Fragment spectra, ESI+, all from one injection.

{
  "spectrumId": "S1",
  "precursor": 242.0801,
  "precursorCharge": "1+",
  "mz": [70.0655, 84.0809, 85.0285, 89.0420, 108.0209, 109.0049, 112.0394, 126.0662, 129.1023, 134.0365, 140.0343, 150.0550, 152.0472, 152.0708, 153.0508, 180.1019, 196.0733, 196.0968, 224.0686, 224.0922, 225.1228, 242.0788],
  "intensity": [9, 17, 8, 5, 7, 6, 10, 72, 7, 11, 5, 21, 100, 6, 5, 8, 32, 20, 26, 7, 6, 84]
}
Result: Small ions: 152.0708 C8H10NO2+, 112.0394 C5H6NO2+, 85.0285 C4H5O2+, 84.0809 C5H10N+, 70.0655 C4H8N+. Possible markers: 84.0809 (lysine or pipecolate immonium). Formula: undetermined. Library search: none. Observed at 22 s.

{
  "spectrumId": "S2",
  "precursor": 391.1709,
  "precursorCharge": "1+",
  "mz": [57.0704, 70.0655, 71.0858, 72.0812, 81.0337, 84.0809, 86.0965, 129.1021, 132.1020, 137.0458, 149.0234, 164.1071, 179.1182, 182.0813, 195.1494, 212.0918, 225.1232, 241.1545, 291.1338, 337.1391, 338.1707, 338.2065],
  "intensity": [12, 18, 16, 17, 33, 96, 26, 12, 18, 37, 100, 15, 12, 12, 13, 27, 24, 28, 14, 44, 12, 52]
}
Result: Neutral losses: 3 H2O to 337.1391. Small ions: 86.0965 C5H12N+, 84.0809 C5H10N+, 81.0337 C5H5O+, 72.0812 C4H10N+, 71.0858 C5H11+, 70.0655 C4H8N+, 57.0704 C4H9+. Possible markers: 86.0965 (leucine or isoleucine immonium), 84.0809 (lysine or pipecolate immonium), 70.0655 (proline immonium). Formula: undetermined. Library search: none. Observed at 23 s.

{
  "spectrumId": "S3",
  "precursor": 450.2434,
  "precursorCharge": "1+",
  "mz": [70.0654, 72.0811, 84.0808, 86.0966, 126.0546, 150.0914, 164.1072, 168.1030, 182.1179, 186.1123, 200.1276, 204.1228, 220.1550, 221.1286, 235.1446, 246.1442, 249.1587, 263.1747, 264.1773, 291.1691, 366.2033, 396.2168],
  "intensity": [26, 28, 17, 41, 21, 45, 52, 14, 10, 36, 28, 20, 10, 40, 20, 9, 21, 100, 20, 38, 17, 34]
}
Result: Small ions: 164.1072 C10H14NO+, 86.0966 C5H12N+, 84.0808 C5H10N+, 72.0811 C4H10N+, 70.0654 C4H8N+. Possible markers: 86.0966 (leucine or isoleucine immonium), 84.0808 (lysine or pipecolate immonium), 70.0654 (proline immonium). Formula: undetermined. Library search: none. Observed at 38 s.

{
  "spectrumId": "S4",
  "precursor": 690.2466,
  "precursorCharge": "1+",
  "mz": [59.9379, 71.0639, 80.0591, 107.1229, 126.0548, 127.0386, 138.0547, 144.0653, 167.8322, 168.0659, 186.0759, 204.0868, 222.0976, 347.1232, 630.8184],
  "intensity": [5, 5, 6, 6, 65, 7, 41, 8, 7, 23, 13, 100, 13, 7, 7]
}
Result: Ion formula probably C26H44NO20+. Class: Organooxygen compounds. Estimated probability 0.82. Observed at 56 s.
Peak assignments: 126.0548: C6H8NO2+ | 127.0386: C6H7O3+ | 138.0547: C7H8NO2+ | 144.0653: C6H10NO3+ | 168.0659: C8H10NO3+ | 186.0759: C8H12NO4+ | 204.0868: C8H14NO5+ | 222.0976: C8H16NO6+

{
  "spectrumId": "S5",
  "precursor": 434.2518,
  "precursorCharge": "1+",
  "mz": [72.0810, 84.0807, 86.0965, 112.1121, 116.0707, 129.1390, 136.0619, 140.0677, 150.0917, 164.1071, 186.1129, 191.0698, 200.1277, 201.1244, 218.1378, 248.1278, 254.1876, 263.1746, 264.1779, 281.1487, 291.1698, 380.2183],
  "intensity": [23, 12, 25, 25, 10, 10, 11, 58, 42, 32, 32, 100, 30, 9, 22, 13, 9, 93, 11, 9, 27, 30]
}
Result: Small ions: 150.0917 C9H12NO+, 129.1390 C7H17N2+, 116.0707 C5H10NO2+, 112.1121 C7H14N+, 86.0965 C5H12N+, 84.0807 C5H10N+, 72.0810 C4H10N+. Possible markers: 86.0965 (leucine or isoleucine immonium). Formula: undetermined. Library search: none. Observed at 78 s.

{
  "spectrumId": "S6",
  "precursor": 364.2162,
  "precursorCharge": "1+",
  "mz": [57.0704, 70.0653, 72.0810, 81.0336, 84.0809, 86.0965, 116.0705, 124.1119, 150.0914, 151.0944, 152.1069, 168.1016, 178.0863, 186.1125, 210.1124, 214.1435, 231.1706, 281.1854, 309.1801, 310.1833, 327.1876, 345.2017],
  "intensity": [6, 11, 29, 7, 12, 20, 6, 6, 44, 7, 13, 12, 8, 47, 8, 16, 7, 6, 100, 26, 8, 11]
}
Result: Small ions: 124.1119 C8H14N+, 116.0705 C5H10NO2+, 86.0965 C5H12N+, 84.0809 C5H10N+, 72.0810 C4H10N+, 70.0653 C4H8N+, 57.0704 C4H9+. Possible markers: 86.0965 (leucine or isoleucine immonium). Formula: undetermined. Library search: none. Observed at 94 s.

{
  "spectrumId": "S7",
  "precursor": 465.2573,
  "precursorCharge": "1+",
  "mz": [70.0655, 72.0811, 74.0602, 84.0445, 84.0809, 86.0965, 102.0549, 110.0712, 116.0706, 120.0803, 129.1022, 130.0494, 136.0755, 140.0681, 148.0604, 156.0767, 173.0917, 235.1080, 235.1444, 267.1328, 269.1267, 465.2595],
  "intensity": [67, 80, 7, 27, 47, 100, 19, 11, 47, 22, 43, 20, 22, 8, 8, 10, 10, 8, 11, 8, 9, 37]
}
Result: Ion formula probably C19H37N4O9+. This ion alone may not settle the call. Estimated probability 0.72. Observed at 110 s.
Peak assignments: 70.0655: C4H8N+ | 72.0811: C4H10N+ | 74.0602: C3H8NO+ | 84.0445: C4H6NO+ | 84.0809: C5H10N+ | 86.0965: C5H12N+ | 102.0549: C4H8NO2+ | 110.0712: C5H8N3+ | 116.0706: C5H10NO2+ | 120.0803: C8H10N+ | 129.1022: C6H13N2O+ | 130.0494: C5H8NO3+ | 136.0755: C8H10NO+ | 148.0604: C5H10NO4+ | 156.0767: C6H10N3O2+ | 173.0917: C7H13N2O3+ | 235.1080: C12H15N2O3+ | 235.1444: C13H19N2O2+ | 465.2595: C19H37N4O9+ precursor

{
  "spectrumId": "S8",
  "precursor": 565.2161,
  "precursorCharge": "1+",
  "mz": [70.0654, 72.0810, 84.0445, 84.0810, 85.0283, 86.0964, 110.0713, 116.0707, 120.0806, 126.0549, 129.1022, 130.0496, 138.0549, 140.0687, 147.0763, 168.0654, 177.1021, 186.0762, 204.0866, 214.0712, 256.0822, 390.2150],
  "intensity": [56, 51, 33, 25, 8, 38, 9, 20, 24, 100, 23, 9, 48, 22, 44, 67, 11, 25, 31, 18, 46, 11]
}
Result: Small ions: 147.0763 C5H11N2O3+, 130.0496 C5H8NO3+, 120.0806 C8H10N+, 116.0707 C5H10NO2+, 86.0964 C5H12N+, 85.0283 C4H5O2+, 84.0810 C5H10N+, 84.0445 C4H6NO+, 72.0810 C4H10N+, 70.0654 C4H8N+. Possible markers: 120.0806 (phenylalanine immonium), 86.0964 (leucine or isoleucine immonium), 84.0810 (lysine or pipecolate immonium). Formula: undetermined. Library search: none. Observed at 113 s.

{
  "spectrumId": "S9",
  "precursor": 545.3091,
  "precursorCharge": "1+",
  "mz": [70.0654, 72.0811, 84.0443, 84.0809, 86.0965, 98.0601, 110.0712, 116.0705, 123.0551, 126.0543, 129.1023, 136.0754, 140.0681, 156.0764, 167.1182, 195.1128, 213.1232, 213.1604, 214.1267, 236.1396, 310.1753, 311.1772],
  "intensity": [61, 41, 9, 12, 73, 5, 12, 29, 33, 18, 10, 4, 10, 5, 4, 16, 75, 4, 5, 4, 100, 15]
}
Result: Ion formula probably C27H41N6O6+. Estimated probability 0.64. Observed at 127 s.
Peak assignments: 70.0654: C4H8N+ | 72.0811: C4H10N+ | 84.0443: C4H6NO+ | 84.0809: C5H10N+ | 86.0965: C5H12N+ | 98.0601: C5H8NO+ | 110.0712: C5H8N3+ | 116.0705: C5H10NO2+ | 123.0551: C6H7N2O+ | 126.0543: C6H8NO2+ | 129.1023: C6H13N2O+ | 136.0754: C8H10NO+ | 156.0764: C6H10N3O2+ | 167.1182: C9H15N2O+ | 195.1128: C10H15N2O2+ | 213.1232: C10H17N2O3+ | 213.1604: C11H21N2O2+ | 236.1396: C12H18N3O2+ | 310.1753: C15H24N3O4+

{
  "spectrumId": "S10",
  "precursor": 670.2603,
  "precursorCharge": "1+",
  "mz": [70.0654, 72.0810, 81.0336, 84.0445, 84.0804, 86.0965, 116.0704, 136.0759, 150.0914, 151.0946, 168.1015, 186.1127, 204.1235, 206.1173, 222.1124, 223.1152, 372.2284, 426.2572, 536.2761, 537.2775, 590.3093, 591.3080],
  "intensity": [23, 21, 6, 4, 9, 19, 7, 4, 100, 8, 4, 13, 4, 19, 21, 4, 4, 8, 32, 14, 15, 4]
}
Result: Small ions: 116.0704 C5H10NO2+, 86.0965 C5H12N+, 84.0804 C5H10N+, 72.0810 C4H10N+, 70.0654 C4H8N+. Possible markers: 86.0965 (leucine or isoleucine immonium), 70.0654 (proline immonium). Formula: undetermined. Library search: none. Observed at 128 s.

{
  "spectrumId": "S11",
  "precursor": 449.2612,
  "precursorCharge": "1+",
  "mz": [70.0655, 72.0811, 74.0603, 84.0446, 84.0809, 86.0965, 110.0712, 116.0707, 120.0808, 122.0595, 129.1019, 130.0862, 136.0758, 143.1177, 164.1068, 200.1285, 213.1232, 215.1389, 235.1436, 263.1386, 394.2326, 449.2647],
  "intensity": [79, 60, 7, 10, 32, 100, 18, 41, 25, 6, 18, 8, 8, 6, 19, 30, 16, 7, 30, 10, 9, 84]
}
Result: Small ions: 120.0808 C8H10N+, 116.0707 C5H10NO2+, 86.0965 C5H12N+, 84.0809 C5H10N+, 84.0446 C4H6NO+, 74.0603 C3H8NO+, 72.0811 C4H10N+, 70.0655 C4H8N+. Possible markers: 120.0808 (phenylalanine immonium), 86.0965 (leucine or isoleucine immonium), 84.0809 (lysine or pipecolate immonium). Formula: undetermined. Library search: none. Observed at 137 s.

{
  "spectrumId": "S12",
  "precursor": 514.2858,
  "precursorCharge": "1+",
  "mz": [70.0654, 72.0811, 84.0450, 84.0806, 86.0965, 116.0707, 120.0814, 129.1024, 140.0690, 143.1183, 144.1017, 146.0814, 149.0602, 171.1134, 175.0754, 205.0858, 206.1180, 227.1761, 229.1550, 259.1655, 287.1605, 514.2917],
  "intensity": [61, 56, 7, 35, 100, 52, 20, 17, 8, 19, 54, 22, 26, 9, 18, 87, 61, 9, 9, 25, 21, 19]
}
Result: Small ions: 146.0814 C6H12NO3+, 143.1183 C7H15N2O+, 129.1024 C6H13N2O+, 120.0814 C8H10N+, 116.0707 C5H10NO2+, 86.0965 C5H12N+, 84.0806 C5H10N+, 84.0450 C4H6NO+, 72.0811 C4H10N+, 70.0654 C4H8N+. Possible markers: 120.0814 (phenylalanine immonium), 86.0965 (leucine or isoleucine immonium), 84.0806 (lysine or pipecolate immonium). Formula: undetermined. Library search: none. Observed at 145 s.

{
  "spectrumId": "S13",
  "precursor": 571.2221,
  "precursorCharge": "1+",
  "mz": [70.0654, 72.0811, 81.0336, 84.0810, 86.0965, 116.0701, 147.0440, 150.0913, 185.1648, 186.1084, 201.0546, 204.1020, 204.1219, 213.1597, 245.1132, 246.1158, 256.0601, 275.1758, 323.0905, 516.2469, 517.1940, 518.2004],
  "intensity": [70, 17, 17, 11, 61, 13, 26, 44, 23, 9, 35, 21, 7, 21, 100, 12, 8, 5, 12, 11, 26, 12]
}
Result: Small ions: 116.0701 C5H10NO2+, 86.0965 C5H12N+, 84.0810 C5H10N+, 72.0811 C4H10N+, 70.0654 C4H8N+. Possible markers: 86.0965 (leucine or isoleucine immonium), 70.0654 (proline immonium). Candidate ion formulas, none certain: C36H31N2O5+ 0.27. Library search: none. Observed at 147 s.

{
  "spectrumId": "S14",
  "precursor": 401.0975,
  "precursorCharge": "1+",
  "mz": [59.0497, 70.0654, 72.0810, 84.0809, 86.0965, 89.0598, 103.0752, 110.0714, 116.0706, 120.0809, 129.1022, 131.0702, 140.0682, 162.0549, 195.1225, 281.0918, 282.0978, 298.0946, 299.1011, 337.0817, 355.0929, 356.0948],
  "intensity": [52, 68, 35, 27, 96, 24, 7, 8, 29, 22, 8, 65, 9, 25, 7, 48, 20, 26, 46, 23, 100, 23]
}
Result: Neutral losses: CH2O2 to 355.0929, CH2O2 + H2O to 337.0817. Candidate ion formulas, none certain: C19H17N2O8+ 0.84. If right, neutral C19H16N2O8, [M+H]+. Assuming C19H17N2O8+: fragments: 355.0929 C18H15N2O6+, 337.0817 C18H13N2O5+, 299.1011 C16H15N2O4+, 281.0918 C16H13N2O3+, 162.0549 C9H8NO2+, 120.0809 C8H10N+, 116.0706 C5H10NO2+, 89.0598 C4H9O2+, 84.0809 C5H10N+, 70.0654 C4H8N+, 59.0497 C3H7O+. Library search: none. Observed at 155 s.

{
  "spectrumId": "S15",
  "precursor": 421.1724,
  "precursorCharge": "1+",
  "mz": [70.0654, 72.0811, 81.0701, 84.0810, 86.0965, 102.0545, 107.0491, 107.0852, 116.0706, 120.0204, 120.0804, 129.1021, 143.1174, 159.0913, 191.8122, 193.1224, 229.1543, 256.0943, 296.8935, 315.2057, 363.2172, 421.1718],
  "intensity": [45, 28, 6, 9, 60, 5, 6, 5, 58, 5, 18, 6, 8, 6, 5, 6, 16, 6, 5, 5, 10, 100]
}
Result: Small ions: 159.0913 C10H11N2+, 120.0804 C8H10N+, 116.0706 C5H10NO2+, 107.0852 C8H11+, 102.0545 C4H8NO2+, 86.0965 C5H12N+, 84.0810 C5H10N+, 81.0701 C6H9+, 72.0811 C4H10N+, 70.0654 C4H8N+. Possible markers: 120.0804 (phenylalanine immonium), 86.0965 (leucine or isoleucine immonium), 84.0810 (lysine or pipecolate immonium). Formula: undetermined. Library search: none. Observed at 156 s.

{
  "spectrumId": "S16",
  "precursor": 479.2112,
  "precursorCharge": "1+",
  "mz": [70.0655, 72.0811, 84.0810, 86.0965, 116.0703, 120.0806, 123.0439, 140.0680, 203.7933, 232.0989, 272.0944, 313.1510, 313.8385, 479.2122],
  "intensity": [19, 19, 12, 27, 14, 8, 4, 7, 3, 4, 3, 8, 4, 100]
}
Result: Small ions: 120.0806 C8H10N+, 116.0703 C5H10NO2+, 86.0965 C5H12N+, 84.0810 C5H10N+, 72.0811 C4H10N+, 70.0655 C4H8N+. Possible markers: 120.0806 (phenylalanine immonium), 86.0965 (leucine or isoleucine immonium), 84.0810 (lysine or pipecolate immonium). Formula: undetermined. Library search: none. Observed at 170 s.

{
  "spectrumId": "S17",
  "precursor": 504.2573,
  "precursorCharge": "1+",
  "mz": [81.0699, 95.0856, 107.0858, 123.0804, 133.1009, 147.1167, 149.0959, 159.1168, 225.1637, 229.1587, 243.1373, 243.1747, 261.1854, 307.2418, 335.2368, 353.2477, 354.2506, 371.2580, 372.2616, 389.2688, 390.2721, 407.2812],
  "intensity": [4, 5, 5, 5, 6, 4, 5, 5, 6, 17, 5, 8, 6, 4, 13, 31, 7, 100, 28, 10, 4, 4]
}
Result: Ion formula probably C24H42NO8S+. Observed at 215 s.

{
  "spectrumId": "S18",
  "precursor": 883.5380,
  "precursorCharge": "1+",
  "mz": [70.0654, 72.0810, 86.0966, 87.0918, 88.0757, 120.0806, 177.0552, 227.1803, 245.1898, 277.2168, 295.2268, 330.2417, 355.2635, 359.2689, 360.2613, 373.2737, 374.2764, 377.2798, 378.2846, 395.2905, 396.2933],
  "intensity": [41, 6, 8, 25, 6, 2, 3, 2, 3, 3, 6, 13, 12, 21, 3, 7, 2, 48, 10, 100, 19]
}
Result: Small ions: 88.0757 C4H10NO+, 87.0918 C4H11N2+, 86.0966 C5H12N+, 72.0810 C4H10N+, 70.0654 C4H8N+. Possible markers: 70.0654 (proline immonium). Formula: undetermined. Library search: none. Observed at 231 s.

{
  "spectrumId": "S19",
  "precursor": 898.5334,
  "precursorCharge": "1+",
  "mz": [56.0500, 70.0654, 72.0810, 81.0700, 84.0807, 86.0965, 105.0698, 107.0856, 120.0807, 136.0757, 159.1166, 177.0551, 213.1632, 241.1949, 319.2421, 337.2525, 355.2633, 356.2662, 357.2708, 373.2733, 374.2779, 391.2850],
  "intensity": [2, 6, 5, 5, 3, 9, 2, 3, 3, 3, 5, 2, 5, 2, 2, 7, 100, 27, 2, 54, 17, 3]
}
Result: Small ions: 159.1166 C12H15+, 86.0965 C5H12N+, 70.0654 C4H8N+. Formula: undetermined. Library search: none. Observed at 247 s.

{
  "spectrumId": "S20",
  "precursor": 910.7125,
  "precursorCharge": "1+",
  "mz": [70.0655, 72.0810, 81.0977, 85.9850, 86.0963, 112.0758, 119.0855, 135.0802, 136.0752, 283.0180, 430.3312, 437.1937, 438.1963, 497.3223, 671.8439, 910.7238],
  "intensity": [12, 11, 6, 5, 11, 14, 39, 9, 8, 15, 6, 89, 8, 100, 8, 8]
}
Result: Small ions: 119.0855 C9H11+, 112.0758 C6H10NO+, 86.0963 C5H12N+, 72.0810 C4H10N+, 70.0655 C4H8N+. Formula: undetermined. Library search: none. Observed at 289 s.

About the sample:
Organism or sample type: Mus musculus
Mass spectrometer: Q Exactive
Sample: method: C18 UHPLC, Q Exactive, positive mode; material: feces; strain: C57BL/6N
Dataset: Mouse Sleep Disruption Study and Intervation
Tags: Sleep Disruption
